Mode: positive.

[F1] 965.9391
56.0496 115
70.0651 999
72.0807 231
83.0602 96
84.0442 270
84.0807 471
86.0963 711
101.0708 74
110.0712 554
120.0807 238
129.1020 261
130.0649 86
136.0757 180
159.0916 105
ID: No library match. No confident formula. Low-mass fragments fit 159.0916 C10H11N2+, 136.0757 C8H10NO+, 130.0649 C9H8N+, 129.1020 C6H13N2O+, 120.0807 C8H10N+, 110.0712 C5H8N3+, 101.0708 C4H9N2O+, 86.0963 C5H12N+, 84.0807 C5H10N+, 84.0442 C4H6NO+, 83.0602 C4H7N2+, 72.0807 C4H10N+, 70.0651 C4H8N+, 56.0496 C3H6N+. Often a marker: 136.0757 (tyrosine immonium), 120.0807 (phenylalanine immonium), 110.0712 (histidine immonium); isomers are possible. RT = 5.0 min

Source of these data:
Source: Mus musculus
Mass spectrometer: Q Exactive
Run details: material: cecum; extract: 70% methanol; genotype: wild type
Dataset: BAAT knockout mouse metabolome
Tags: Mouse, bile acid, BAAT
Repository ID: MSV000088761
